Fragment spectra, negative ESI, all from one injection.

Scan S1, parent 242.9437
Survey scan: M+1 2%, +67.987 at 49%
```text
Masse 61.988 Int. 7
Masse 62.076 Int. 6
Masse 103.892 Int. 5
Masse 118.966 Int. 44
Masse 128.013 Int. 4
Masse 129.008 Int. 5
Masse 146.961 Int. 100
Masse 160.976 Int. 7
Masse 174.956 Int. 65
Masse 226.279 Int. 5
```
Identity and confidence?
Likely inorganic or metal-containing ion. A better scan would help confirm this. Confidence 0.78. tR 468 s. Collision energy 35.

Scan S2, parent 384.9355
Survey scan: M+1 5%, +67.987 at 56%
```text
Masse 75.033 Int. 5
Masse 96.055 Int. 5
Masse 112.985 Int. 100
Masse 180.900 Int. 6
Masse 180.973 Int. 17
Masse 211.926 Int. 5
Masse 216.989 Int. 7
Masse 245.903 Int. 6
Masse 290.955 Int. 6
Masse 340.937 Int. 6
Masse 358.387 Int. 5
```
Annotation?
Probably not a sample metabolite as such: salt cluster ion, C6O6F9Na2-. Confidence 0.94. tR 468 s. Collision energy 35.

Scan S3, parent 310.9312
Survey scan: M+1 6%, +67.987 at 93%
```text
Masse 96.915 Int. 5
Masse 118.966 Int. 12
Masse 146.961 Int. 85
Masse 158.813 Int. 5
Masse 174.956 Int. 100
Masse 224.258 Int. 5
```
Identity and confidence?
Likely inorganic or metal-containing ion. Confidence 0.80. tR 467 s. Collision energy 35.

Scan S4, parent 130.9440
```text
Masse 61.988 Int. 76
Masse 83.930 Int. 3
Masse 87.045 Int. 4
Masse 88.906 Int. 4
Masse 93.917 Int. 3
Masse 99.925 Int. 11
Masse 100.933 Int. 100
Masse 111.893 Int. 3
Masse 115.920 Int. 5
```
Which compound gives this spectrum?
Likely inorganic or metal-containing ion. Confidence 0.80. The spectrum may be mixed. tR 467 s. Collision energy 35.

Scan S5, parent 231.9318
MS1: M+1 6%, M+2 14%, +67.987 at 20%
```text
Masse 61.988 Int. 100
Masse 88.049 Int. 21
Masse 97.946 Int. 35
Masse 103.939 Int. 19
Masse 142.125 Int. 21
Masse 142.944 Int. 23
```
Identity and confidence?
Likely inorganic or metal-containing ion. A better scan would help confirm this. Confidence 0.78. tR 465 s. Collision energy 35.

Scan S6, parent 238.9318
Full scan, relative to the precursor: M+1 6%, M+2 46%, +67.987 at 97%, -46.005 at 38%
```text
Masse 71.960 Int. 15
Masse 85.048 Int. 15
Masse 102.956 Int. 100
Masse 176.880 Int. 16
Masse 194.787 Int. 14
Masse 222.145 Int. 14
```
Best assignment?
Likely inorganic or metal-containing ion. Confidence 0.65. tR 465 s. Collision energy 35.

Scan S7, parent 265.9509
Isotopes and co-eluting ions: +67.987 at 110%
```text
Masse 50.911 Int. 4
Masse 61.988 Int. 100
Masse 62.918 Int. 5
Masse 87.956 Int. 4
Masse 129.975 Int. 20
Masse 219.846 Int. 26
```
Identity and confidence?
Probably not a sample metabolite as such: salt cluster ion, C3H3NO9Na3-. Confidence 0.97. tR 465 s. Collision energy 35.

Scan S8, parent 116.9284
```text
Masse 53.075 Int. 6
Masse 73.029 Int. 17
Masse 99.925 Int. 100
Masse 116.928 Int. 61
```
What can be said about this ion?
Likely inorganic or metal-containing ion. A better scan would help confirm this. Confidence 0.78. tR 466 s. Collision energy 35.

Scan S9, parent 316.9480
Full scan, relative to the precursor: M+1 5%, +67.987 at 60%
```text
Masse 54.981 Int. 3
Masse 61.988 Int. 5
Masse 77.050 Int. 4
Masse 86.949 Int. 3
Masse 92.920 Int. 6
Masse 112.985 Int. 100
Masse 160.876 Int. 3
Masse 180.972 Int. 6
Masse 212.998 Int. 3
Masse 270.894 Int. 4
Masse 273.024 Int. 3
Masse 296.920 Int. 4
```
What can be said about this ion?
Likely inorganic or metal-containing ion. Confidence 0.80. tR 466 s. Collision energy 35.

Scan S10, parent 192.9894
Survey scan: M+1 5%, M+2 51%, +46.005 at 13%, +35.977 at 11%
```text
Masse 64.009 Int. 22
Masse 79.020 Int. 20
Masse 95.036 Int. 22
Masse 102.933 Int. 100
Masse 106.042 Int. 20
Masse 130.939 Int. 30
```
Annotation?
Likely inorganic or metal-containing ion. A better scan would help confirm this. Confidence 0.78. tR 468 s. Collision energy 35.

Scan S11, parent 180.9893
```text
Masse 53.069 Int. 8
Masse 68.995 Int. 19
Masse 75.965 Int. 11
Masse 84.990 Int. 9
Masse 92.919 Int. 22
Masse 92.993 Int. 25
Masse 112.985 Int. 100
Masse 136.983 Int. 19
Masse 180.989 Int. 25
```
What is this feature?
Likely inorganic or metal-containing ion. Confidence 0.80. The spectrum may be mixed. tR 468 s. Collision energy 35.

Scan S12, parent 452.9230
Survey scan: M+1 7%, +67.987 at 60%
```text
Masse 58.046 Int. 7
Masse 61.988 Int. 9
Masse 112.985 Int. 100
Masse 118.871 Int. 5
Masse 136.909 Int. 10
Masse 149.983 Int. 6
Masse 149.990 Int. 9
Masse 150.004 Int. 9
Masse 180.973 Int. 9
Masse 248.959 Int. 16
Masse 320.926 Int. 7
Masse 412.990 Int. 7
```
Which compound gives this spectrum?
Likely inorganic or metal-containing ion. Confidence 0.80. tR 465 s. Collision energy 35.

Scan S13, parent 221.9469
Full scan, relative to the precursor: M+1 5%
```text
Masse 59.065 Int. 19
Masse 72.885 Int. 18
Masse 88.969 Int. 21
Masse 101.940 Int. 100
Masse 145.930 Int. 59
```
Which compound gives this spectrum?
Probably not a sample metabolite as such: iron adduct ion, FeC4H6O7-. Confidence 0.66. tR 467 s. Collision energy 35.

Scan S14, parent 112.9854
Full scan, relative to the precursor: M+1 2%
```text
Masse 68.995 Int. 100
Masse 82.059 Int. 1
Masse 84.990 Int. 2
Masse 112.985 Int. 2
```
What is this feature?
Tentatively Trifluoroacetic acid, O=C(O)C(F)(F)F (C2HF3O2, [M-H]-). Confidence 0.53. tR 469 s. Collision energy 35.
Assigned peaks: 68.995 CF3-; 112.985 precursor
Possible structures for C2HF3O2 [M-H]- (probability): 0.53 Trifluoroacetic acid, O=C(O)C(F)(F)F; 0.47 something else

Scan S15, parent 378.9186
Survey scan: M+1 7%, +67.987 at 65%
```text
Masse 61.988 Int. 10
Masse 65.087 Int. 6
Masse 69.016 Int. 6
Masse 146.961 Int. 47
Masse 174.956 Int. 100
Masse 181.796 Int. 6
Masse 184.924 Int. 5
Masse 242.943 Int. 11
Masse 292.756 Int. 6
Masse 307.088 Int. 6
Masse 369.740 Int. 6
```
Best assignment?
Likely inorganic or metal-containing ion. Confidence 0.80. tR 469 s. Collision energy 35.

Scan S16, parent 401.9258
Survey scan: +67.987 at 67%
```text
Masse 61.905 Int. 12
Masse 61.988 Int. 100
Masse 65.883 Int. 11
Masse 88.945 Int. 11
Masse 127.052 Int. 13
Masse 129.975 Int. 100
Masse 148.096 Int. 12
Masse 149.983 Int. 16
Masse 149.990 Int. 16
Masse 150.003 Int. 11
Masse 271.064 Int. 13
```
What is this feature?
Probably not a sample metabolite as such: salt cluster ion, C5H5NO13Na5-. Confidence 0.97. tR 467 s. Collision energy 35.

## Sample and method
Species: Vibrio cholerae
Acquired on: Thermo Fusion Orbitrap
Study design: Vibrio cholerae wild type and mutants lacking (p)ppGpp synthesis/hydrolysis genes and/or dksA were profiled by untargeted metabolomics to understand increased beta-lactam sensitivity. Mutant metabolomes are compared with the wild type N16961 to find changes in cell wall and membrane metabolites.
Sample metadata: material: bacterial cells; method: rp neg; strain: N16961 background; sample source: Bacterial origin; factor: mutanat
Data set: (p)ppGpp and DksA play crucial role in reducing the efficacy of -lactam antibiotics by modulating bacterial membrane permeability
